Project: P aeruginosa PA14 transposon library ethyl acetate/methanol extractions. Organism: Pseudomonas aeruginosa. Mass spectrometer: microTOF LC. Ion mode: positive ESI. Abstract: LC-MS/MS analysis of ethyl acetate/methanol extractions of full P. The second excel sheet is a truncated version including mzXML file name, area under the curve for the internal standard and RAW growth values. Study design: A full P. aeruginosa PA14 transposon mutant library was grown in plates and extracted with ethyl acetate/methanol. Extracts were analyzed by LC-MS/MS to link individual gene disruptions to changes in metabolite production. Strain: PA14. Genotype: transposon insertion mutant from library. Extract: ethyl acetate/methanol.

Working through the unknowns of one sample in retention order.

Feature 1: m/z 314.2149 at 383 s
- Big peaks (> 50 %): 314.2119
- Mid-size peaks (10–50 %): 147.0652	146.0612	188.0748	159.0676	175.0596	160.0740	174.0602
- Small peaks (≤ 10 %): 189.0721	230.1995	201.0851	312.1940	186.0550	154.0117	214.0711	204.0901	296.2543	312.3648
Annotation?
Tentative composition C20H28NO2+. A better scan would help confirm this.

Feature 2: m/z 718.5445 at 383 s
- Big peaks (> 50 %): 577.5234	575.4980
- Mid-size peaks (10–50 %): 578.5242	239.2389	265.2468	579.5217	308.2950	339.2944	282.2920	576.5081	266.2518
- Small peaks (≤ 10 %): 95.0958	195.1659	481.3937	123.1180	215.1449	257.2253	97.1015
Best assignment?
Mass differences fit C2H8NO4P to 577.5234. Assigned ions: 577.5234 C37H69O4+, 308.2950 C20H38NO+, 239.2389 C16H31O+. Likely the lipid PE 34:1 (C39H76NO8P, [M+H]+).

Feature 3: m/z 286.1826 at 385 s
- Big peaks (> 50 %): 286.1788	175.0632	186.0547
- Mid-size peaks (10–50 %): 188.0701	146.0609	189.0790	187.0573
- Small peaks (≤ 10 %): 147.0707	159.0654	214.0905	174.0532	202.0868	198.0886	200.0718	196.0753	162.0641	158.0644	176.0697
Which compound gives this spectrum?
Likely calcium adduct ion: CaC15H29NNa+.

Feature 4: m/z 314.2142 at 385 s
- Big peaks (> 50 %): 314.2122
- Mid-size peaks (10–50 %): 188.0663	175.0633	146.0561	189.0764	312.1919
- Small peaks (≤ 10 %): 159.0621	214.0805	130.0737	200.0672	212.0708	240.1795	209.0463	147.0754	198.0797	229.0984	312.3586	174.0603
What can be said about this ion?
Reads as metal adduct ion.

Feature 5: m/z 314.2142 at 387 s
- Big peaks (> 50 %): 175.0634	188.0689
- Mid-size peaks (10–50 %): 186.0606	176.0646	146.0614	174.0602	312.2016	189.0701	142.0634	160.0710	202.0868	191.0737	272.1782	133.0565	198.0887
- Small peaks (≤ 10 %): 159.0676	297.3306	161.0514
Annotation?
Tentative composition C20H28NO2+. A better scan would help confirm this.
Structure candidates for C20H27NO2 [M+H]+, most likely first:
- 1-hydroxy-2-[(Z)-undec-4-enyl]quinolin-4-one, CCCCCCC=CCCCc1cc(=O)c2ccccc2n1O: 13%
- none of these: 87%

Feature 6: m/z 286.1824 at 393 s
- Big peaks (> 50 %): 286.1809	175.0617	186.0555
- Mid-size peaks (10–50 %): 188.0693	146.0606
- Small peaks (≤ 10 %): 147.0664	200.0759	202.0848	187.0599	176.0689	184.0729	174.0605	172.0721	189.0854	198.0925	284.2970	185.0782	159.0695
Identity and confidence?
Likely calcium adduct ion: CaC15H29NNa+.

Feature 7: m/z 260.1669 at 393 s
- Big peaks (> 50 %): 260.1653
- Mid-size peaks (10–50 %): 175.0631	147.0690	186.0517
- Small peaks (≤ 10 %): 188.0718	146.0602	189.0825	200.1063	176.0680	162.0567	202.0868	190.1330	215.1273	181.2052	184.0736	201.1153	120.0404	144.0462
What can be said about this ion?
Fragment formulas: 188.0718 C11H10NO2+, 146.0602 C9H8NO+. Likely formula C16H21NO2 ([M+H]+, ion C16H22NO2+).
Structure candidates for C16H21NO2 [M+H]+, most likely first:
- 2-heptyl-3-hydroxy-4(1H)-Quinolone, CCCCCCCc1nc2ccccc2c(O)c1O: 38%
- none of these: 62%

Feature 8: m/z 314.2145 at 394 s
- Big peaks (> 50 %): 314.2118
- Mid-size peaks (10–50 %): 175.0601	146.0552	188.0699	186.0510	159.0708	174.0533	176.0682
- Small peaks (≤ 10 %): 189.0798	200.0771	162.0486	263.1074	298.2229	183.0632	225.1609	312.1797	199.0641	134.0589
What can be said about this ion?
Reads as metal adduct ion.

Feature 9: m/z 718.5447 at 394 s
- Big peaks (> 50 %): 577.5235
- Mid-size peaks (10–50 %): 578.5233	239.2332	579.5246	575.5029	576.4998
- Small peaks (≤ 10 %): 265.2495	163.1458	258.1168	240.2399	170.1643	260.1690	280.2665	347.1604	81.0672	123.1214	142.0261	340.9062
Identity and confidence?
Mass differences fit C2H8NO4P to 577.5235. Fragment formulas: 578.5233 C33H73NO4P+, 577.5235 C37H69O4+, 576.4998 C36H66NO4+, 575.5029 C37H67O4+. Likely formula C39H76NO8P ([M+H]+, ion C39H77NO8P+). Class: Glycerophospholipids.

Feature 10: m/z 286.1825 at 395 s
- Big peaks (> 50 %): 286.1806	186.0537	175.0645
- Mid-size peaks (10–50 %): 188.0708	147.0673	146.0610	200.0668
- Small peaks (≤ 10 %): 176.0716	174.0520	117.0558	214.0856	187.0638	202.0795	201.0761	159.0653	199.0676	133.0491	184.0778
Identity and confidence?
Likely calcium adduct ion: CaC15H29NNa+.

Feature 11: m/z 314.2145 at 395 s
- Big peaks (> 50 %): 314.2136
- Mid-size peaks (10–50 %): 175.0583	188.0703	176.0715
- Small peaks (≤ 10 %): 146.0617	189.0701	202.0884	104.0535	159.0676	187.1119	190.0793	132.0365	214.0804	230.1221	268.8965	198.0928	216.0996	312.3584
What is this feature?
Tentative composition C20H28NO2+. A better scan would help confirm this.

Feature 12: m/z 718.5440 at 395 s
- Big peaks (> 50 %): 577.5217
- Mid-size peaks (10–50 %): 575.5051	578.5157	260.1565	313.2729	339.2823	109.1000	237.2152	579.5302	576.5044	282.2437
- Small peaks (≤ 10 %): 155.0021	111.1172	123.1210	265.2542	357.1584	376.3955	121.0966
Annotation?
Mass differences fit C2H8NO4P to 577.5217. Assigned ions: 578.5157 C36H68NO4+, 577.5217 C37H69O4+, 575.5051 C37H67O4+. Likely the lipid PE 34:1 (C39H76NO8P, [M+H]+).

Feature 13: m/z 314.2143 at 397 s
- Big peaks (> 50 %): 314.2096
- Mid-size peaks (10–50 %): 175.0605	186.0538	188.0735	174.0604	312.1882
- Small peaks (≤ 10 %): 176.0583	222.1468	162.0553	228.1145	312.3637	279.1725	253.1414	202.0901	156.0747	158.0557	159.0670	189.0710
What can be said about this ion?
Tentative composition C20H28NO2+. A better scan would help confirm this.

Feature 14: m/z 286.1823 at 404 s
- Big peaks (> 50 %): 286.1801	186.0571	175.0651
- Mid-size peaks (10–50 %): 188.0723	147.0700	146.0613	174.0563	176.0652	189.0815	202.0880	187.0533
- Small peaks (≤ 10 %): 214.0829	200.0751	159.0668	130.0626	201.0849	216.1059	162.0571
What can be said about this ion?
Likely calcium adduct ion: CaC15H29NNa+.

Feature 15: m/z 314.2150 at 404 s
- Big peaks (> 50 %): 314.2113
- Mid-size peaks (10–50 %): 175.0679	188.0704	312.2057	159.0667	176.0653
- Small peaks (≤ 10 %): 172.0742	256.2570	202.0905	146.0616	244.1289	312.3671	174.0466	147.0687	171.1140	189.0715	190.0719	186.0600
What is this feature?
Fragment formulas: 188.0704 C11H10NO2+, 172.0742 C11H10NO+, 146.0616 C9H8NO+. Tentative composition C20H28NO2+.
